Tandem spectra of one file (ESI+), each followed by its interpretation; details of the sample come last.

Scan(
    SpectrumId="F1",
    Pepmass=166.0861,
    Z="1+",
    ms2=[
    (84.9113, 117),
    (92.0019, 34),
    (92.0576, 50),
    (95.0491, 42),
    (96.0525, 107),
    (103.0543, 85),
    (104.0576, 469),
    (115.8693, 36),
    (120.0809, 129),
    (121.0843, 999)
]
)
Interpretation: Composition C9H12NO2+; not identified further. Some main peaks are unassigned, so the spectrum may be mixed. RT 10.8 min. Energy setting: 53.

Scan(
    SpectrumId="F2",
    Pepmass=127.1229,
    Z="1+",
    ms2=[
    (58.0655, 126, "C3H8N+"),
    (69.0336, 73),
    (69.0700, 36),
    (84.0809, 999, "C5H10N+"),
    (86.0600, 294),
    (86.0965, 207, "C5H12N+"),
    (127.1225, 86, "C7H15N2+ precursor")
]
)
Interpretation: C7H15N2+; most likely C7H14N2 as [M+H]+. No structure assigned. RT 10.8 min. Energy setting: 53.

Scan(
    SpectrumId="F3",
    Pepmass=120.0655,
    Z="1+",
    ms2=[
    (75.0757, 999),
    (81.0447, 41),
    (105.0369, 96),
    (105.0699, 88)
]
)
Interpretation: Best ion formula, uncertain: C4H10NO3+. Some main peaks are unassigned, so the spectrum may be mixed. RT 11.5 min. Energy setting: 53.

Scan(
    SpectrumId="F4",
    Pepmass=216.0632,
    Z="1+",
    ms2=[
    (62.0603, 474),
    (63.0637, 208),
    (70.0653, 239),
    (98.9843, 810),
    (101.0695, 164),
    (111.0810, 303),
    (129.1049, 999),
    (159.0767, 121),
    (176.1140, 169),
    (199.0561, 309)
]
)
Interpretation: Best ion formula, uncertain: C5H15NO6P+. RT 12.7 min. Energy setting: 53.

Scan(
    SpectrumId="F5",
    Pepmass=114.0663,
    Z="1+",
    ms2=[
    (56.0498, 218, "C3H6N+"),
    (57.0701, 145),
    (70.0651, 110),
    (74.0601, 999, "C3H8NO+"),
    (74.0965, 807),
    (75.0439, 74),
    (86.0714, 122, "C3H8N3+"),
    (87.0687, 73),
    (87.0747, 199),
    (105.0851, 92)
]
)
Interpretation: Composition C4H8N3O+; not identified further. A better scan would help confirm this. RT 12.2 min. Energy setting: 53.

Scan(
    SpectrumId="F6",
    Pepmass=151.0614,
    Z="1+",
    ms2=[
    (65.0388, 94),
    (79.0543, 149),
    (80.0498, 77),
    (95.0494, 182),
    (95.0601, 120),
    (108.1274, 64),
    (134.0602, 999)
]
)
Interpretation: Composition C6H7N4O+; not identified further. A better scan would help confirm this. RT 13.0 min. Energy setting: 53.

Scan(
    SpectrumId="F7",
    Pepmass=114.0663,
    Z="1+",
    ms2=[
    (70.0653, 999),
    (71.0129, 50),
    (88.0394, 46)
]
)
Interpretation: C4H8N3O+; most likely C4H7N3O as [M+H]+. No structure assigned. RT 12.3 min. Energy setting: 53.

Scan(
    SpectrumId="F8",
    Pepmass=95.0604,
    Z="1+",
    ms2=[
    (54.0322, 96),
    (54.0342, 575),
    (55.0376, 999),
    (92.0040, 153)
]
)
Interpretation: Best ion formula, uncertain: C5H7N2+. Some main peaks are unassigned, so the spectrum may be mixed. RT 12.4 min. Energy setting: 53.

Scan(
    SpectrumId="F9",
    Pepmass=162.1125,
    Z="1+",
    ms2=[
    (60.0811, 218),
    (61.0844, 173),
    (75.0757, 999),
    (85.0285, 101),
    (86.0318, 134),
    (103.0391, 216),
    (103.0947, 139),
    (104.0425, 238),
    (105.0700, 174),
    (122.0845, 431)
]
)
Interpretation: Composition C7H16NO3+; not identified further. Some main peaks are unassigned, so the spectrum may be mixed. RT 10.9 min. Energy setting: 53.

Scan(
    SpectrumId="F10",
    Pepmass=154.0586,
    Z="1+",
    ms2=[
    (92.0031, 45),
    (136.0484, 999, "C4H7N3NaO+"),
    (137.0458, 179),
    (154.0594, 67, "C4H9N3NaO2+ precursor")
]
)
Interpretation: C4H9N3NaO2+; most likely C4H9N3O2 as [M+Na]+. No structure assigned. RT 11.2 min. Energy setting: 53.
Chance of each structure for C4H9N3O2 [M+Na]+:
  Creatine, CN(CC(=O)O)C(=N)N, p=28%
  2-carbamimidamidopropanoic acid, CC(NC(=N)N)C(=O)O, p=5%
  not listed, p=67%

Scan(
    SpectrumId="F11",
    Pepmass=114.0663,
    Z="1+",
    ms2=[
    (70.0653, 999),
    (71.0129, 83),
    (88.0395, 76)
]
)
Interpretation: Composition C4H8N3O+; not identified further. Possibly formed in the source. RT 12.7 min. Energy setting: 53.

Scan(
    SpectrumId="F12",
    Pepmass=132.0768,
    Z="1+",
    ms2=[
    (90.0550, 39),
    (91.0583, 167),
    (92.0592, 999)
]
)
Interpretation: Composition C4H10N3O2+; not identified further. A better scan would help confirm this. RT 11.3 min. Energy setting: 53.

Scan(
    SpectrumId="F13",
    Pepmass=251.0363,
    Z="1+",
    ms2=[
    (108.0115, 121, "C2H6NO2S+"),
    (109.0157, 85),
    (126.0220, 999, "C2H8NO3S+"),
    (127.0266, 479)
]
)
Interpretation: Composition C4H15N2O6S2+; not identified further. A better scan would help confirm this. RT 11.0 min. Energy setting: 53.

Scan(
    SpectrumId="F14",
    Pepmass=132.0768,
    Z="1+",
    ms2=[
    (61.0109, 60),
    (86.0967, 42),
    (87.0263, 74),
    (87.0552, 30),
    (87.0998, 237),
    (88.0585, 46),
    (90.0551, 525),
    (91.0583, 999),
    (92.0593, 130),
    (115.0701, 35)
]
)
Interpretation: Composition C4H10N3O2+; not identified further. Some main peaks are unassigned, so the spectrum may be mixed. RT 11.2 min. Energy setting: 53.

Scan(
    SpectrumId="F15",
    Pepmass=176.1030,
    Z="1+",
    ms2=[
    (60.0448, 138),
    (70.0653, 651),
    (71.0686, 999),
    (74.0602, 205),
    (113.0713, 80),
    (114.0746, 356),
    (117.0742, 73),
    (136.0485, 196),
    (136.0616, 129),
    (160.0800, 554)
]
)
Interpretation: Composition C6H14N3O3+; not identified further. Some main peaks are unassigned, so the spectrum may be mixed. RT 12.6 min. Energy setting: 53.

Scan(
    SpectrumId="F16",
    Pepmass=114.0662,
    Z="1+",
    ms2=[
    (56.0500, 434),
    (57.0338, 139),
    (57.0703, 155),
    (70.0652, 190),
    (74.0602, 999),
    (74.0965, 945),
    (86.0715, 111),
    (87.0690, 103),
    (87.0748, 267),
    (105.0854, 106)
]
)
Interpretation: Composition C4H8N3O+; not identified further. A better scan would help confirm this. RT 11.8 min. Energy setting: 53.

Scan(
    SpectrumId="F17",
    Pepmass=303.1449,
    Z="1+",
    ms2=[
    (56.0499, 221, "C3H6N+"),
    (82.0527, 60),
    (83.0604, 499, "C4H7N2+"),
    (84.0638, 177),
    (92.0022, 75),
    (93.0449, 221, "C5H5N2+"),
    (94.0481, 101),
    (110.0714, 999, "C5H8N3+"),
    (111.0748, 405),
    (286.1373, 105)
]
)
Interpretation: C15H19N4O3+; most likely C15H18N4O3 as [M+H]+. No structure assigned. Class: Carboxylic acids and derivatives. RT 12.9 min. Energy setting: 53.
Chance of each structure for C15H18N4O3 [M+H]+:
  Histidinyl-Phenylalanine, NC(Cc1cnc[nH]1)C(=O)NC(Cc1ccccc1)C(=O)O, p=15%
  not listed, p=85%

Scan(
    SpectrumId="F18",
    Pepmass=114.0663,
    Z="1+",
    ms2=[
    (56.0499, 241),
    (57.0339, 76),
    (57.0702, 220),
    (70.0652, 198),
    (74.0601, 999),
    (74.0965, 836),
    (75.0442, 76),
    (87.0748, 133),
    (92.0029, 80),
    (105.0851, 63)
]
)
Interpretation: Composition C4H8N3O+; not identified further. A better scan would help confirm this. RT 12.6 min. Energy setting: 53.

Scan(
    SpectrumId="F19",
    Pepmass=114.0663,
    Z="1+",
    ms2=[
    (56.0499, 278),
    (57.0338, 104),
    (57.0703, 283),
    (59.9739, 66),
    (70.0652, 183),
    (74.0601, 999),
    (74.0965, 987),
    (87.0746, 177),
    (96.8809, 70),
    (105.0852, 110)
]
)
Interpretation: Best ion formula, uncertain: C4H8N3O+. A better scan would help confirm this. RT 12.9 min. Energy setting: 53.

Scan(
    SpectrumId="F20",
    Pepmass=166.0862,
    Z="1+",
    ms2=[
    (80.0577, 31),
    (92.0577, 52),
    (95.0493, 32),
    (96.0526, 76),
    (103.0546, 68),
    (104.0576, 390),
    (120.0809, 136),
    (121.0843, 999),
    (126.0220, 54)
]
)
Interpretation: Composition C9H12NO2+; not identified further. Some main peaks are unassigned, so the spectrum may be mixed. RT 11.3 min. Energy setting: 53.

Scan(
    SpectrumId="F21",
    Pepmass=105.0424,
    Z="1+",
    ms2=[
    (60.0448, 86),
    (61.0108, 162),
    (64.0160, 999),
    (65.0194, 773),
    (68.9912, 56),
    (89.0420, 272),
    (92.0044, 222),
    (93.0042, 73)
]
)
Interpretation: Composition C4H6N2Na+; not identified further. This ion alone may not settle the call. Some main peaks are unassigned, so the spectrum may be mixed. RT 11.6 min. Energy setting: 53.

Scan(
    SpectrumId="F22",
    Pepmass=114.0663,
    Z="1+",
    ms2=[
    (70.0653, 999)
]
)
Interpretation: Composition C4H8N3O+; not identified further. RT 12.0 min. Energy setting: 53.

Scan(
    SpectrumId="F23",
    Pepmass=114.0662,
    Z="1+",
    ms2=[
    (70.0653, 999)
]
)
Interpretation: Composition C4H8N3O+; not identified further. A better scan would help confirm this. RT 11.6 min. Energy setting: 53.

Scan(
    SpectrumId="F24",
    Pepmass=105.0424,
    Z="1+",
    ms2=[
    (61.0842, 36),
    (64.0160, 999, "C2H3NNa+"),
    (88.0474, 42)
]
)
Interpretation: Best ion formula, uncertain: C4H6N2Na+. This ion alone may not settle the call. RT 12.2 min. Energy setting: 53.

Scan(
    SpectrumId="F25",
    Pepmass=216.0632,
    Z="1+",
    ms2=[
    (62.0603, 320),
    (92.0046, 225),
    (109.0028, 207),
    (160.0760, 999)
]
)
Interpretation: Best ion formula, uncertain: C5H15NO6P+. A better scan would help confirm this. Some main peaks are unassigned, so the spectrum may be mixed. RT 12.8 min. Energy setting: 53.

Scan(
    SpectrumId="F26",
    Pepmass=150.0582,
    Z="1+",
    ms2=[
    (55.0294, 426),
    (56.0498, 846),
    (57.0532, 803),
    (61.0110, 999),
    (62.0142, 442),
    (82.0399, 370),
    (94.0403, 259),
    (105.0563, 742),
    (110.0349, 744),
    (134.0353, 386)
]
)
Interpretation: [M+H]+ of C5H11NO2S, probably Methionine, CSCCC(N)C(=O)O. Some main peaks are unassigned, so the spectrum may be mixed. RT 11.3 min. Energy setting: 53.

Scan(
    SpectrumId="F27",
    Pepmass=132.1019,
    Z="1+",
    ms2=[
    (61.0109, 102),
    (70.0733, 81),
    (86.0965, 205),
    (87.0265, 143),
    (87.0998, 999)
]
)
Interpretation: C6H14NO2+; most likely C6H13NO2 as [M+H]+. No structure assigned. Some main peaks are unassigned, so the spectrum may be mixed. RT 10.8 min. Energy setting: 53.

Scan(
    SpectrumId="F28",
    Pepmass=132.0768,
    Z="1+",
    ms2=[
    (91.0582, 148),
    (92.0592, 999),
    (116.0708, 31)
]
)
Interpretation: Composition C4H10N3O2+; not identified further. A better scan would help confirm this. RT 11.3 min. Energy setting: 53.

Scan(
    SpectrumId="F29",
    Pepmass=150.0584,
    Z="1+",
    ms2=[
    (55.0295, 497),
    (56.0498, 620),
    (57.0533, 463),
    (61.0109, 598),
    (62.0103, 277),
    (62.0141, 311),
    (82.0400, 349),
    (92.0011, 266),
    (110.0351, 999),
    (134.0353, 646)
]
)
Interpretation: Best ion formula, uncertain: C5H12NO2S+. Some main peaks are unassigned, so the spectrum may be mixed. RT 10.7 min. Energy setting: 53.

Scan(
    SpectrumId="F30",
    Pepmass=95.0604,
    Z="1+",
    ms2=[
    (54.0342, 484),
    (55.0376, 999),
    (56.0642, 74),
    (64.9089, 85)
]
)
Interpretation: Best ion formula, uncertain: C5H7N2+. Some main peaks are unassigned, so the spectrum may be mixed. RT 12.8 min. Energy setting: 53.

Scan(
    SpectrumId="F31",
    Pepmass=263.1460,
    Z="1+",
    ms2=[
    (90.0551, 477, "C3H8NO2+"),
    (91.0583, 205),
    (132.0769, 999, "C4H10N3O2+"),
    (133.0810, 737)
]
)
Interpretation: Best ion formula, uncertain: C8H19N6O4+. RT 11.2 min. Energy setting: 53.

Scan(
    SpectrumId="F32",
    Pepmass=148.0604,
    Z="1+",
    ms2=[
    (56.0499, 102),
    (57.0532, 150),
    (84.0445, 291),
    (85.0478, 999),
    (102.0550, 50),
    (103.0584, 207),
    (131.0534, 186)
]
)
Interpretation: Composition C5H10NO4+; not identified further. Some main peaks are unassigned, so the spectrum may be mixed. RT 11.5 min. Energy setting: 53.

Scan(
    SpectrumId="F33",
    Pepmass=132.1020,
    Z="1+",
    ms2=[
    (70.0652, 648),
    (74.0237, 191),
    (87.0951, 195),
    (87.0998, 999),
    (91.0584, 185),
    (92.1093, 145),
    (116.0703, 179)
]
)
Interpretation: Composition C6H14NO2+; not identified further. A better scan would help confirm this. Some main peaks are unassigned, so the spectrum may be mixed. RT 12.6 min. Energy setting: 53.

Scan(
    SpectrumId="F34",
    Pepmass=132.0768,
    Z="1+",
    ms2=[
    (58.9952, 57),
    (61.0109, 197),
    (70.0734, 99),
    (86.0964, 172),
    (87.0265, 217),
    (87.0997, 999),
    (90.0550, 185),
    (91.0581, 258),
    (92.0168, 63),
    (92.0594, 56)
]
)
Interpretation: Composition C4H10N3O2+; not identified further. A better scan would help confirm this. Some main peaks are unassigned, so the spectrum may be mixed. RT 11.5 min. Energy setting: 53.

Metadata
Species: Mus musculus
MS platform: Thermo Q Exactive Orbitrap
Dose: 3 µg per mouse
Treatment: intracerebroventricular leptin
Material: duodenum intestinal content
Time: 4 h after injection
Sample: treatment group: Leptin; sample source: Intestinal content
Project: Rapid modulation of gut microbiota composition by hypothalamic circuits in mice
